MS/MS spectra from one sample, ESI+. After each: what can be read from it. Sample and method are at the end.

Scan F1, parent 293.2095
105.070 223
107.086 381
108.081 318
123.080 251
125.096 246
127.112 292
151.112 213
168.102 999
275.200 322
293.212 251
Losses from the precursor: H2O to 275.200. Fragments: 275.200 C18H27O2+, 127.112 C8H15O+, 123.080 C8H11O+, 107.086 C8H11+. The ion is C18H29O3+. Class: Fatty Acyls. It comes off at 3.3 min.

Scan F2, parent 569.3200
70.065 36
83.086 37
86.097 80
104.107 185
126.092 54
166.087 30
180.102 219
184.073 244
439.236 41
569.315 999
Small ions: 126.092 C7H12NO+, 104.107 C5H14NO+, 86.097 C5H12N+. Often a marker: 104.107 (choline); isomers are possible. Formula: undetermined. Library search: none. It comes off at 3.3 min.

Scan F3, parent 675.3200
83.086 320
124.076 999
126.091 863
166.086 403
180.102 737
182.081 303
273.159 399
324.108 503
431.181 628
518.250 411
Small ions: 83.086 C6H11+. Formula: undetermined. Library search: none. It comes off at 3.3 min.

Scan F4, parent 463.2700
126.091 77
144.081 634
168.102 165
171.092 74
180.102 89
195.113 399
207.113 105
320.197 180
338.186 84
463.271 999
Tentative composition C26H39O7+. A better scan would help confirm this. Some main peaks are unassigned, so the spectrum may be mixed. It comes off at 3.4 min.

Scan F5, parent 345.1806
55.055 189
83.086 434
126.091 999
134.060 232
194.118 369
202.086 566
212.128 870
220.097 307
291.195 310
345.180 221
Ion C19H25N2O4+, likely [M+H]+ of C19H24N2O4; structure open. It comes off at 3.3 min.

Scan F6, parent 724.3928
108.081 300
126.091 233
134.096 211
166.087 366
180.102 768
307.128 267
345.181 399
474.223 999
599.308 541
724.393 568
Tentative composition C38H54N5O9+. It comes off at 3.2 min.

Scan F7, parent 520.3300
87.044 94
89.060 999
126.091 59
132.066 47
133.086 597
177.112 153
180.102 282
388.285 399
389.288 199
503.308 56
Tentative composition C22H50NO12+. It comes off at 3.4 min.

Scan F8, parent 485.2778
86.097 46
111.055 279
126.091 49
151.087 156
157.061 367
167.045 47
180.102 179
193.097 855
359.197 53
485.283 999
Small ions: 111.055 C5H7N2O+, 86.097 C5H12N+. Formula: undetermined. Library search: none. It comes off at 3.1 min.

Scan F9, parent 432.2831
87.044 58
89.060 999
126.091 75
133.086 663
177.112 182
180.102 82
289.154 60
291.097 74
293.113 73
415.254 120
[M+NH4]+ of C18H38O10, probably Nonaethylene glycol, OCCOCCOCCOCCOCCOCCOCCOCCOCCO. Class: Organooxygen compounds. It comes off at 3.2 min.
Possible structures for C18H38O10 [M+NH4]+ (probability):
- 0.83 Nonaethylene glycol, OCCOCCOCCOCCOCCOCCOCCOCCOCCO
- 0.17 not listed

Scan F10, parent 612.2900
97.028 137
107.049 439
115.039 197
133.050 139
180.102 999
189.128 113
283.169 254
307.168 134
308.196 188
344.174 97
Small ions: 115.039 C5H7O3+. Formula: undetermined. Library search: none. It comes off at 3.3 min.

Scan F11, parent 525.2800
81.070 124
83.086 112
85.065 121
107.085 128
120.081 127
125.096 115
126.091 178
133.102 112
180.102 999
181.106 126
Small ions: 120.081 C8H10N+, 107.085 C8H11+, 81.070 C6H9+. Formula candidates: C26H41N2O9+ (100% of fragment height). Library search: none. It comes off at 3.3 min.

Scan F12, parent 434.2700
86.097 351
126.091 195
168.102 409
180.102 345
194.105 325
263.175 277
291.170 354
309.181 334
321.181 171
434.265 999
Small ions: 86.097 C5H12N+. Often a marker: 86.097 (leucine or isoleucine immonium); isomers are possible. Formula: undetermined. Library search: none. It comes off at 3.2 min.

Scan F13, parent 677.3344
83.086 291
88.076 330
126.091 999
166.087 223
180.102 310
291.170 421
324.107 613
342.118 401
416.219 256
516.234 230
Small ions: 88.076 C4H10NO+, 83.086 C6H11+. Formula: undetermined. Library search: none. It comes off at 3.3 min.

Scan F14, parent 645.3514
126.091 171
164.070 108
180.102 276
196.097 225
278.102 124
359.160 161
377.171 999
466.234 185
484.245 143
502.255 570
Ion C33H49N4O9+, likely [M+H]+ of C33H48N4O9; structure open. It comes off at 3.2 min.

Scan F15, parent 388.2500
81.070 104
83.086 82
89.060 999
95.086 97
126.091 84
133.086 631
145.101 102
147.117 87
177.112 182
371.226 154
Formula candidates: C20H38NO4S+ (96% of fragment height). Under C20H38NO4S+: fragments: 371.226 C20H35O4S+, 147.117 C11H15+, 145.101 C11H13+, 126.091 C7H12NO+, 95.086 C7H11+, 81.070 C6H9+. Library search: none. It comes off at 3.4 min.

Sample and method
Sample origin: Homo sapiens
Acquired on: Q Exactive
Study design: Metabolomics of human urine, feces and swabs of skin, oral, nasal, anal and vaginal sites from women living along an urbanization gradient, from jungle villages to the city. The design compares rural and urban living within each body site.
Run details: extract: ethanol-water (9:1); method: C18 positive ESI, Q Exactive; clinical group: healthy; material: feces
Title: Amerindians UrbanizationGradient
Keywords: feces, urine, skin, urban
Repository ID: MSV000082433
